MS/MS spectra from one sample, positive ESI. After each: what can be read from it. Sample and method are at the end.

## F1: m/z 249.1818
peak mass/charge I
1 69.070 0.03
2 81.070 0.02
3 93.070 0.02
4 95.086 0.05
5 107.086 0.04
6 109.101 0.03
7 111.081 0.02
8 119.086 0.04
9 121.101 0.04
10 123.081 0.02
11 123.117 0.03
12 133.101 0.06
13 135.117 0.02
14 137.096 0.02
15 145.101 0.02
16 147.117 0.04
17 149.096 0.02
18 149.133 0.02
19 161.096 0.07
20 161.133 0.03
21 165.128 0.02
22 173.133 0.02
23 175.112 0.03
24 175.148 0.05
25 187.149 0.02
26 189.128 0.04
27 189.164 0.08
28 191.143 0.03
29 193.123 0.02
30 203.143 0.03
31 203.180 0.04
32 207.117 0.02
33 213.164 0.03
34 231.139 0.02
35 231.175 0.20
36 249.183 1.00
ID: By mass alone: 123.117 C9H15+, 111.081 C7H11O+, 109.101 C8H13+, 95.086 C7H11+, 81.070 C6H9+, 69.070 C5H9+. No formula scored well. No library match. It comes off at 1104 s.

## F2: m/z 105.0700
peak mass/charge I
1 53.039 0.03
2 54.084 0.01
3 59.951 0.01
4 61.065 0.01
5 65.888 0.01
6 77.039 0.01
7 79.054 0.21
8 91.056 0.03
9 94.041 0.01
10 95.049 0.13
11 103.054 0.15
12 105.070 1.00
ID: Ion formula C8H9+; adduct and structure open. It comes off at 1105 s.

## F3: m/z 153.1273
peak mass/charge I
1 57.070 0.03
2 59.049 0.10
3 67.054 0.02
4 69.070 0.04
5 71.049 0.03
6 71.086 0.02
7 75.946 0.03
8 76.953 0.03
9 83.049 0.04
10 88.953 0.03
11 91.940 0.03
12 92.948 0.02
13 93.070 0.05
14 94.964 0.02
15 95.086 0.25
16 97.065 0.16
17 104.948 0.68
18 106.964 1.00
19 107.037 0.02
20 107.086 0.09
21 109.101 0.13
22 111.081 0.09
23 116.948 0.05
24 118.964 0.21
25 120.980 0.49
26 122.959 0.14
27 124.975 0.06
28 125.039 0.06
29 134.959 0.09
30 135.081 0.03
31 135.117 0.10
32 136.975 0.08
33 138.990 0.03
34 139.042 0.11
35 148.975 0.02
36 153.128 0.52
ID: Ion formula C10H17O+; adduct and structure open. Some main peaks are unassigned, so the spectrum may be mixed. It comes off at 1106 s.

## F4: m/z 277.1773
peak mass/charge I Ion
1 57.070 0.03 C4H9+
2 69.070 0.02 C5H9+
3 81.070 0.04 C6H9+
4 93.070 0.02 C7H9+
5 95.086 0.05 C7H11+
6 105.070 0.03 C8H9+
7 107.086 0.04 C8H11+
8 109.101 0.05 C8H13+
9 119.086 0.02 C9H11+
10 121.101 0.05 C9H13+
11 123.081 0.03 C8H11O+
12 123.117 0.02 C9H15+
13 131.086 0.02 C10H11+
14 133.101 0.03 C10H13+
15 135.117 0.05 C10H15+
16 145.101 0.02 C11H13+
17 147.117 0.03 C11H15+
18 149.133 0.04 C11H17+
19 161.097 0.02
20 161.133 0.04 C12H17+
21 171.117 0.03 C13H15+
22 175.148 0.02 C13H19+
23 191.107 0.03
24 213.165 0.02
25 217.159 0.04 C15H21O+ (H5NaO2 lost)
26 221.153 0.03 C14H21O2+ (CH5NaO lost)
27 231.175 0.05
28 235.112 0.02
29 235.148 0.02
30 235.169 0.06 C15H23O2+ (H3NaO lost)
31 245.117 0.02
32 245.152 0.06 C14H22NaO2+ (CH4O lost)
33 259.132 0.04
34 259.168 0.09 C15H24NaO2+ (H2O lost)
35 259.206 0.05
36 277.178 1.00 precursor
ID: Best ion formula, uncertain: C15H26NaO3+. It comes off at 1106 s.

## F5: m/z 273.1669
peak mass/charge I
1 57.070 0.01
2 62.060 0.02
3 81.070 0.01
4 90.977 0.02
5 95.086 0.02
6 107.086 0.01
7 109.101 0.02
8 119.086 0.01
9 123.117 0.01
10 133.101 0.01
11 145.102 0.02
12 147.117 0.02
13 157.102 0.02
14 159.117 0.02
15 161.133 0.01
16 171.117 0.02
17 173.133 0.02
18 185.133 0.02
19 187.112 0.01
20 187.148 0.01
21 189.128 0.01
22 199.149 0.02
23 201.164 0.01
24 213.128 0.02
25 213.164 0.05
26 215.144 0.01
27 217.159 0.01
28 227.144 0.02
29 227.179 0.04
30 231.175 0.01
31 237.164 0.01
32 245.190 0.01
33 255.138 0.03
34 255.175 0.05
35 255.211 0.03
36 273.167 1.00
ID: By mass alone: 173.133 C13H17+, 171.117 C13H15+, 161.133 C12H17+, 159.117 C12H15+, 157.102 C12H13+, 147.117 C11H15+, 145.102 C11H13+, 133.101 C10H13+, 123.117 C9H15+, 119.086 C9H11+, 109.101 C8H13+, 107.086 C8H11+, 95.086 C7H11+, 81.070 C6H9+, 62.060 C2H8NO+, 57.070 C4H9+. No formula scored well. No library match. It comes off at 1108 s.

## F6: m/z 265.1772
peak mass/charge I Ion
1 81.070 0.10 C6H9+
2 83.086 0.05 C6H11+
3 85.065 0.05 C5H9O+
4 93.070 0.08 C7H9+
5 95.086 0.11 C7H11+
6 107.086 0.08 C8H11+
7 109.101 0.11 C8H13+
8 117.070 0.22 C9H9+
9 119.086 0.08 C9H11+
10 121.101 0.09 C9H13+
11 123.117 0.09 C9H15+
12 125.096 0.06 C8H13O+
13 135.117 0.09 C10H15+
14 137.097 0.07 C9H13O+
15 145.101 0.06 C11H13+
16 149.096 0.07
17 159.117 0.07 C12H15+
18 163.112 0.04 C11H15O+
19 177.128 0.05 C12H17O+ (C2H9NaO2 lost)
20 187.149 0.05 C14H19+ (H7NaO3 lost)
21 191.143 0.07 C13H19O+ (CH7NaO2 lost)
22 201.164 0.07
23 205.159 0.07 C14H21O+ (H5NaO2 lost)
24 209.117 0.09
25 209.133 0.08
26 219.118 0.06
27 219.174 0.32
28 223.112 0.05
29 233.153 0.09
30 237.092 0.06
31 237.127 0.07
32 237.164 0.05
33 247.112 0.09
34 247.150 0.06
35 247.169 0.15
36 265.179 1.00 precursor
ID: Best ion formula, uncertain: C14H26NaO3+. Another ion of the same compound would help confirm this. It comes off at 1109 s.

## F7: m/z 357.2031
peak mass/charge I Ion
1 62.982 0.05
2 69.070 0.02 C5H9+
3 81.070 0.03 C6H9+
4 95.086 0.04 C7H11+
5 105.070 0.02 C8H9+
6 107.086 0.02 C8H11+
7 109.102 0.03 C8H13+
8 121.101 0.02 C9H13+
9 123.117 0.02 C9H15+
10 125.096 0.02 C8H13O+
11 133.101 0.02 C10H13+
12 135.117 0.03 C10H15+
13 145.101 0.02 C11H13+
14 147.117 0.02 C11H15+
15 149.133 0.02 C11H17+
16 159.117 0.02 C12H15+
17 161.097 0.01 C11H13O+
18 161.133 0.02 C12H17+
19 163.148 0.02 C12H19+
20 185.027 0.02
21 235.147 0.02
22 255.173 0.02 C16H24NaO+
23 281.190 0.01 C20H25O+ (H5NaO3 lost)
24 297.184 0.02 C18H26NaO2+ (C2H4O2 lost)
25 311.161 0.02 C18H24NaO3+ (C2H6O lost)
26 311.201 0.02
27 311.237 0.02
28 313.215 0.02 C19H30NaO2+ (CO2 lost)
29 325.140 0.02
30 325.180 0.03 C19H26NaO3+ (CH4O lost)
31 325.214 0.02
32 339.156 0.10
33 339.194 0.08 C20H28NaO3+ (H2O lost)
34 339.232 0.05
35 343.194 0.02
36 357.204 1.00 precursor
ID: Ion C20H30NaO4+, likely [M+Na]+ of C20H30O4; structure open. It comes off at 1110 s.

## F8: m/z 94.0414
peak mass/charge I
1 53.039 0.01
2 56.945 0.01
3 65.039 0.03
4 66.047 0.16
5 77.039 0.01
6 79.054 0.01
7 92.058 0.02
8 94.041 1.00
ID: Precursor loses CO to 66.047. By mass alone: 65.039 C5H5+, 53.039 C4H5+. No formula scored well. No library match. It comes off at 1112 s.

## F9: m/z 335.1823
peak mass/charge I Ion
1 62.982 0.08
2 69.070 0.03 C5H9+
3 76.876 0.02
4 81.070 0.04 C6H9+
5 93.070 0.02 C7H9+
6 95.086 0.06 C7H11+
7 107.086 0.06 C8H11+
8 109.101 0.04 C8H13+
9 119.086 0.03 C9H11+
10 123.117 0.03 C9H15+
11 133.101 0.03 C10H13+
12 135.117 0.07 C10H15+
13 147.117 0.02 C11H15+
14 149.096 0.03 C10H13O+
15 149.133 0.02 C11H17+
16 161.133 0.02 C12H17+
17 171.117 0.03 C13H15+
18 173.133 0.02 C13H17+
19 191.090 0.02
20 205.159 0.02 C14H21O+
21 220.107 0.06
22 235.133 0.02 C14H19O3+
23 259.167 0.03 C15H24NaO2+ (C2H4O3 lost)
24 269.774 0.02
25 271.169 0.02
26 289.160 0.03
27 289.217 0.02
28 291.136 0.02
29 299.200 0.02
30 303.157 0.04 C16H24NaO4+ (CH4O lost)
31 303.195 0.04
32 317.155 0.04
33 317.173 0.28 C17H26NaO4+ (H2O lost)
34 317.211 0.08
35 317.248 0.02
36 335.184 1.00 precursor
ID: Best ion formula, uncertain: C17H28NaO5+. It comes off at 1112 s.

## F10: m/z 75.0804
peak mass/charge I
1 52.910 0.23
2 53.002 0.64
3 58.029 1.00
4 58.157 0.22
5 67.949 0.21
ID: Ion C4H11O+, likely [M+H]+ of C4H10O; structure open. It comes off at 1113 s.

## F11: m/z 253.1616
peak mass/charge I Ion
1 57.070 0.06 C4H9+
2 69.070 0.02 C5H9+
3 81.070 0.04 C6H9+
4 95.086 0.03 C7H11+
5 98.984 0.01
6 105.070 0.08 C8H9+
7 107.085 0.02 C8H11+
8 109.101 0.03 C8H13+
9 119.086 0.35 C9H11+
10 121.101 0.03 C9H13+
11 123.117 0.04 C9H15+
12 133.101 0.05 C10H13+
13 135.117 0.02 C10H15+
14 137.133 0.03 C10H17+
15 147.117 0.05 C11H15+
16 149.133 0.02 C11H17+
17 159.117 0.02 C12H15+ (C3H10OS lost)
18 161.133 0.03 C12H17+ (C3H8OS lost)
19 163.148 0.02 C12H19+ (C3H6OS lost)
20 175.149 0.01
21 177.164 0.03 C13H21+ (C2H4OS lost)
22 183.117 0.02
23 193.101 0.01
24 193.123 0.02
25 197.081 0.04
26 197.133 0.03
27 203.180 0.15 C15H23+ (H2OS lost)
28 209.133 0.02
29 211.112 0.02
30 211.148 0.02
31 218.051 0.01
32 225.127 0.01
33 225.163 0.01
34 235.112 0.01
35 235.149 0.02
36 253.162 1.00 precursor
ID: Best ion formula, uncertain: C15H25OS+. A better scan would help confirm this. It comes off at 1113 s.

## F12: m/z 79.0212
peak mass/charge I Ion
1 61.011 0.22 C2H5S+ (H2O lost)
2 62.019 0.05
3 62.990 0.02
4 63.998 0.63
5 79.021 1.00 precursor
ID: C2H6OS, seen as [M+H]+; assigned to Dimethyl sulfoxide, C[S+](C)[O-]. It comes off at 1114 s.
Chance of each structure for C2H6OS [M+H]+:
- Dimethyl sulfoxide, C[S+](C)[O-], p=0.90
- something else, p=0.10

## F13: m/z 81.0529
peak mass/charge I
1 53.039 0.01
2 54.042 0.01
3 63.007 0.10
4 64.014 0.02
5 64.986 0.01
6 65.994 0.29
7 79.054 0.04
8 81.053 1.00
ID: Best ion formula, uncertain: C5H6N+. What was isolated is the M+1 isotope of that ion. It comes off at 1114 s.

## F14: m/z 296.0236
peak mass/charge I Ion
1 57.907 0.01
2 69.070 0.01
3 76.100 0.01
4 110.114 0.01
5 131.086 0.02
6 134.909 0.01
7 214.042 0.11 C13H9ClN+ (CH3ClO2 lost)
8 215.050 1.00 C13H10ClN+•
9 250.019 0.30 C13H10Cl2N+ (CH2O2 lost)
10 278.155 0.02
11 278.220 0.03
ID: Likely Diclofenac, O=C(O)Cc1ccccc1Nc1c(Cl)cccc1Cl (C14H11Cl2NO2, [M+H]+). Class: Benzene and substituted derivatives. It comes off at 1114 s.
Chance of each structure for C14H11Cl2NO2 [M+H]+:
- Diclofenac, O=C(O)Cc1ccccc1Nc1c(Cl)cccc1Cl, p=0.80
- 2-[3-amino-2-(2,6-dichlorophenyl)phenyl]acetic acid, Nc1cccc(CC(=O)O)c1-c1c(Cl)cccc1Cl, p=0.05
- something else, p=0.15

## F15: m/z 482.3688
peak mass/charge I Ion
1 52.947 0.01
2 55.893 0.01
3 57.034 1.00 C3H5O+
4 59.049 0.26 C3H7O+
5 73.065 0.01
6 81.070 0.05 C6H9+
7 83.085 0.01
8 87.044 0.02
9 89.060 0.04
10 97.065 0.02
11 99.081 0.20 C6H11O+
12 101.096 0.02
13 115.076 0.13 C6H11O2+
14 117.091 0.07 C6H13O2+
15 121.102 0.02
16 144.817 0.01
17 157.123 0.26 C9H17O2+
18 166.947 0.02
19 183.175 0.09 C12H23O+
20 222.205 0.02
21 295.017 0.02
22 446.269 0.02
ID: Ion C24H52NO8+, likely [M+NH4]+ of C24H48O8; structure open. Class: Organooxygen compounds. It comes off at 1115 s.
Chance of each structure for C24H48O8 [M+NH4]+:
- C=CCOCC(C)OCC(C)OCC(C)OCC(C)OCC(C)OCC(C)OCC(C)O (in silico), p=0.22
- something else, p=0.78

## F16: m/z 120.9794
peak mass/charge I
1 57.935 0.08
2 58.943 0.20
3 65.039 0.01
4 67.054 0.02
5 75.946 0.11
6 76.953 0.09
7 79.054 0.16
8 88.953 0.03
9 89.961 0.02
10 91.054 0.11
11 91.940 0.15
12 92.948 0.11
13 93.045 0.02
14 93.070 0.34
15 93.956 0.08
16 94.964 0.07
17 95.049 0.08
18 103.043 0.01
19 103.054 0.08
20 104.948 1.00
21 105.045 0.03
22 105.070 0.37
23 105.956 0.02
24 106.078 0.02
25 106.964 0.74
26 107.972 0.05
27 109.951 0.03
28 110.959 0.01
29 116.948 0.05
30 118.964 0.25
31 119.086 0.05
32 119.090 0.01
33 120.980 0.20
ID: Likely inorganic or metal-containing ion. It comes off at 1115 s.

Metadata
Instrument: Q Exactive HF
Study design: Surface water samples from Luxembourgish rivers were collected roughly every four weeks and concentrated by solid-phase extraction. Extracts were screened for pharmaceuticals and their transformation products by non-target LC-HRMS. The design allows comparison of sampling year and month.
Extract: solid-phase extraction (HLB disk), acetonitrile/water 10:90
Material: river surface water
Method: LC-HRMS Q Exactive HF, positive mode
Setting: river, Luxembourg monitoring
Data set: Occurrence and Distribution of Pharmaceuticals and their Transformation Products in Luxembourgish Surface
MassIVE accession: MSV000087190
